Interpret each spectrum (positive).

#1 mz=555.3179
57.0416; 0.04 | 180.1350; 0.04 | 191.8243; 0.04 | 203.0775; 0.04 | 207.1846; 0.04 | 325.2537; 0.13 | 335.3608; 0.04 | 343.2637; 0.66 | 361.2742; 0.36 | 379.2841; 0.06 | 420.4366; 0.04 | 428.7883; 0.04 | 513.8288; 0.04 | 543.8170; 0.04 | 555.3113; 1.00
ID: Formula candidates: C29H47O10+ 0.28. CE 15.

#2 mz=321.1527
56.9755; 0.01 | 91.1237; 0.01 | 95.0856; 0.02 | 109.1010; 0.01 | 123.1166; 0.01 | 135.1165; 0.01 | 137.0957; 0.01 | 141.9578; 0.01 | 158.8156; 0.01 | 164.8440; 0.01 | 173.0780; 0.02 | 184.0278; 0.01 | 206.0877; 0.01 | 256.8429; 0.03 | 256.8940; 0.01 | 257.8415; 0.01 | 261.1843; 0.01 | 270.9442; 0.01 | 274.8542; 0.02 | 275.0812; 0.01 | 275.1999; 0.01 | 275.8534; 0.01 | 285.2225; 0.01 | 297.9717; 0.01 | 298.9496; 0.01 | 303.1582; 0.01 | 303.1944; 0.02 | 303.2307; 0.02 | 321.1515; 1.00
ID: Small ions: 123.1166 C9H15+, 109.1010 C8H13+, 95.0856 C7H11+. CE 20.

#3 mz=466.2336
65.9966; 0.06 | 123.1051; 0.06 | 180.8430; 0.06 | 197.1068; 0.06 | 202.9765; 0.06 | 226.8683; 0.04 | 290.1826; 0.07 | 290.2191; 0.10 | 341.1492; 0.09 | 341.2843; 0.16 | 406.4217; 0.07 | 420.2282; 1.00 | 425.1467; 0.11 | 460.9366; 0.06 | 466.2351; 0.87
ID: Losses from the precursor: CH2O2 to 420.2282. CE 20.

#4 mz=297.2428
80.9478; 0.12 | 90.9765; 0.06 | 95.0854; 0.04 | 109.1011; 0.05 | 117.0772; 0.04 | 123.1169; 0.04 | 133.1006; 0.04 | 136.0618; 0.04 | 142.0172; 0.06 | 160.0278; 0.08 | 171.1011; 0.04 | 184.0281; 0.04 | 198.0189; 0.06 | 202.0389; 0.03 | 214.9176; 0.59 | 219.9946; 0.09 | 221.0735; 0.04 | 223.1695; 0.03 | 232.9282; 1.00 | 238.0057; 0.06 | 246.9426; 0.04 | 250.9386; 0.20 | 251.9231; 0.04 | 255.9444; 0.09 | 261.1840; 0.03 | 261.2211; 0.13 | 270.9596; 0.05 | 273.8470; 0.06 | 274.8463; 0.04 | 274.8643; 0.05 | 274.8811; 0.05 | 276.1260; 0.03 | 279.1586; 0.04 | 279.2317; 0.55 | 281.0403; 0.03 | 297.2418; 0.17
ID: Ion formula probably C18H33O3+. Some main peaks are unassigned, so the spectrum may be mixed. CE 15.

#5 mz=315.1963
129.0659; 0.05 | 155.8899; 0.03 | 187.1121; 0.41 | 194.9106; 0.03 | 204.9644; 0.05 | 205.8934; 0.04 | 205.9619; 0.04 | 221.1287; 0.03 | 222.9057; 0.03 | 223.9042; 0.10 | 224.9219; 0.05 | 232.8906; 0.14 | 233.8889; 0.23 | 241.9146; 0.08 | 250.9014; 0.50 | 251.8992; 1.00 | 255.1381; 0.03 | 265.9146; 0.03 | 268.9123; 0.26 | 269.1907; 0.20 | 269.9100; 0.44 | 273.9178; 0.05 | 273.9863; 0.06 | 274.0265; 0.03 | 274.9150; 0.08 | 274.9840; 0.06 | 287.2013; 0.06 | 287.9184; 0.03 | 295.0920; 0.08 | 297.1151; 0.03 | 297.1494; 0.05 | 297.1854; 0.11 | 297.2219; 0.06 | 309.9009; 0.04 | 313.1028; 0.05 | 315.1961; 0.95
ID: Ion formula C20H27O3+; adduct and structure open. Some main peaks are unassigned, so the spectrum may be mixed. CE 20.

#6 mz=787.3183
148.9939; 0.02 | 405.1529; 1.00 [C19H26NaO8+] | 479.1413; 0.05 [C19H27O14+] | 479.3643; 0.02 | 497.1509; 0.02 | 523.5928; 0.02 | 539.1637; 0.03
ID: Ion formula probably C38H52NaO16+. A better scan would help confirm this. CE 10.

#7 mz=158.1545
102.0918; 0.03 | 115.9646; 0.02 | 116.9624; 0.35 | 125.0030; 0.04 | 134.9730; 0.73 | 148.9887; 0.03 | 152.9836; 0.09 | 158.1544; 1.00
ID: Ion formula probably C9H20NO+. This spectrum alone may not be enough to confirm it. CE 10.

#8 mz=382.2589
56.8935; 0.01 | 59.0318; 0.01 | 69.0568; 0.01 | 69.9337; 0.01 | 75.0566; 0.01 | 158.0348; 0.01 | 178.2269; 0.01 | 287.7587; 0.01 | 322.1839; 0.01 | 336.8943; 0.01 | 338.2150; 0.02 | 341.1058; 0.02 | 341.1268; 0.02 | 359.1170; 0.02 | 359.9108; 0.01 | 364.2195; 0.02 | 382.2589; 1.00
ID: Ion formula C21H36NO5+; adduct and structure open. A better scan would help confirm this. CE 10.

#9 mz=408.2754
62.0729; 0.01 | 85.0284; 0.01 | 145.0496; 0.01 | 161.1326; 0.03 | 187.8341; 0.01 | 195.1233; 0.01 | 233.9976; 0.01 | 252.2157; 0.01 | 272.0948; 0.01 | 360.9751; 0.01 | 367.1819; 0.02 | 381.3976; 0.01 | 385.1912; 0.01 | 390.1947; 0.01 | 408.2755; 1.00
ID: Ion formula probably C23H38NO5+. A better scan would help confirm this. CE 15.

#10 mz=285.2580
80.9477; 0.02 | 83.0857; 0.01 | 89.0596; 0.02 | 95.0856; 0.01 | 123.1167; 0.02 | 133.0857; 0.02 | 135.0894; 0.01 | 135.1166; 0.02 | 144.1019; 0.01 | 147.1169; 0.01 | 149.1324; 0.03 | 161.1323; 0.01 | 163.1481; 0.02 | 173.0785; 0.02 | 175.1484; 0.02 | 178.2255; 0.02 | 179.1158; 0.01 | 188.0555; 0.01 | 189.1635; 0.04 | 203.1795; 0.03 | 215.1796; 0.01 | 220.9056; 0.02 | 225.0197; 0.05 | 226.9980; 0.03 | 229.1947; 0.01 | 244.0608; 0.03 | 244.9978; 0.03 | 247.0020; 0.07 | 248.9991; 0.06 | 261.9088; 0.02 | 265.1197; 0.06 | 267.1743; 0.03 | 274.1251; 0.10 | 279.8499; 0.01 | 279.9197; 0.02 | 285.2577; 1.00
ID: Losses from the precursor: C4H8 to 229.1947. Small ions: 163.1481 C12H19+, 161.1323 C12H17+, 149.1324 C11H17+, 147.1169 C11H15+, 135.1166 C10H15+, 123.1167 C9H15+, 95.0856 C7H11+, 83.0857 C6H11+. CE 10.

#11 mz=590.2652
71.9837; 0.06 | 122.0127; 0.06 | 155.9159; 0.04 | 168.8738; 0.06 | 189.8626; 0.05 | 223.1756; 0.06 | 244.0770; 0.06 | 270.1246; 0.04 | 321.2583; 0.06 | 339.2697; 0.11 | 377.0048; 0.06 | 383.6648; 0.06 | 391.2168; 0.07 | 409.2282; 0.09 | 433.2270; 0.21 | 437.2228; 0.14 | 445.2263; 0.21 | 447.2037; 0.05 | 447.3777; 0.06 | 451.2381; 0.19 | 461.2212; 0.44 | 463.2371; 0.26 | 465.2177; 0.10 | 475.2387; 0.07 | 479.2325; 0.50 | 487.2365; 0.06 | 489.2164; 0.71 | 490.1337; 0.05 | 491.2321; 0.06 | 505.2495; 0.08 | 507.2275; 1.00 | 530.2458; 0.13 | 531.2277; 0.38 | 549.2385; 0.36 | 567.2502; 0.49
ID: No confident match or formula. CE 25.

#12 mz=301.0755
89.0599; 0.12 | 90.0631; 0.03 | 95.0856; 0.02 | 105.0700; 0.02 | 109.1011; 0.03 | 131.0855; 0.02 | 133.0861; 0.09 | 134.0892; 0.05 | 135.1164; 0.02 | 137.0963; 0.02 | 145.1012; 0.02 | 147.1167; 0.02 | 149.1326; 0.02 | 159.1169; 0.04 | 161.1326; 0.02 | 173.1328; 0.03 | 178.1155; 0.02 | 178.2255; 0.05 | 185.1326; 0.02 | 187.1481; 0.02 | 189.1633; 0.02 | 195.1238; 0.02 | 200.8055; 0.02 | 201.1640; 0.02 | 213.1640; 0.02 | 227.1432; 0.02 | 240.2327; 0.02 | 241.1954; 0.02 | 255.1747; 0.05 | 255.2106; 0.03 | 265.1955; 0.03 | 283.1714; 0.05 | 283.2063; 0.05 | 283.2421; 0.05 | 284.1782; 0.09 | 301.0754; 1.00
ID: Small ions: 161.1326 C12H17+, 159.1169 C12H15+, 149.1326 C11H17+, 147.1167 C11H15+, 145.1012 C11H13+, 137.0963 C9H13O+, 133.0861 C6H13O3+, 131.0855 C10H11+, 109.1011 C8H13+, 105.0700 C8H9+, 95.0856 C7H11+, 89.0599 C4H9O2+. Often a marker: 133.0861 (polyethylene glycol unit), 89.0599 (polyethylene glycol unit); isomers are possible. CE 20.

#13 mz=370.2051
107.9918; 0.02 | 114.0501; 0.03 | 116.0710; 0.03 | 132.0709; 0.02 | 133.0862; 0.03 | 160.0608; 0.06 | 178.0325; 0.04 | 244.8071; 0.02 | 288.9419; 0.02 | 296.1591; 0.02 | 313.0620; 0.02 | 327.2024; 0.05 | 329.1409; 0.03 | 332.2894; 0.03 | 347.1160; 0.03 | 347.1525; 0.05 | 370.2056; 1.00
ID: Ion formula probably C19H32NO4S+. A better scan would help confirm this. CE 10.

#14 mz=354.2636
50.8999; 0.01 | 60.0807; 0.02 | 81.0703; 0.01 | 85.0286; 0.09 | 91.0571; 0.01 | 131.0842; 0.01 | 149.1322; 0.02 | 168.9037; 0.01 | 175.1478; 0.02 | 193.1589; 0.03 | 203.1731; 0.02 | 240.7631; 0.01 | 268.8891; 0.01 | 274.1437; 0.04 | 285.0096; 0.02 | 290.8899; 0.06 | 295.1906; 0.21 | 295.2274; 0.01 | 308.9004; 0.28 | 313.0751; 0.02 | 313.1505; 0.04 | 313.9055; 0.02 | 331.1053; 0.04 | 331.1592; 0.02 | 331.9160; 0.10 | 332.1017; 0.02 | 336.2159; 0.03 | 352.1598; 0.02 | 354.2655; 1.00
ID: Ion formula C20H36NO4+; adduct and structure open. A better scan would help confirm this. CE 20.

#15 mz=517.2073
117.0280; 0.02 | 127.1455; 0.03 | 156.9065; 0.02 | 192.8506; 0.04 | 194.1823; 0.03 | 219.0728; 0.04 | 222.1002; 0.03 | 303.2740; 0.03 | 323.1639; 0.13 [C21H23O3+] | 340.8666; 0.03 | 341.1747; 1.00 [C21H25O4+] | 341.2099; 0.06 | 351.7420; 0.04 | 362.8407; 0.04 | 367.3534; 0.03 | 442.9088; 0.03 | 451.3499; 0.03 | 476.1663; 0.13 | 517.2008; 0.32
ID: Ion formula probably C27H33O10+. CE 15.

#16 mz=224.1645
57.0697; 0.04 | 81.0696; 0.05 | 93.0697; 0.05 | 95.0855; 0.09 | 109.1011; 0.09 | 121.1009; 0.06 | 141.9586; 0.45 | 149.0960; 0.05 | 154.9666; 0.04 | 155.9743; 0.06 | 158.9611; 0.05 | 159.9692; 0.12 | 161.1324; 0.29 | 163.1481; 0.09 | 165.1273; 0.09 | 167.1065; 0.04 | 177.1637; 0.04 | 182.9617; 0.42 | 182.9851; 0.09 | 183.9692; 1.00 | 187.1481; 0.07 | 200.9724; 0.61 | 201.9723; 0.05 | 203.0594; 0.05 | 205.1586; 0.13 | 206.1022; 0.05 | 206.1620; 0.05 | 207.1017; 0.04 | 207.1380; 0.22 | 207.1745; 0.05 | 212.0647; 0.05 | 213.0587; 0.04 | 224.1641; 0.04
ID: Ion formula probably C13H22NO2+. CE 10.

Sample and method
Organism listed for the study: Homo sapiens
Data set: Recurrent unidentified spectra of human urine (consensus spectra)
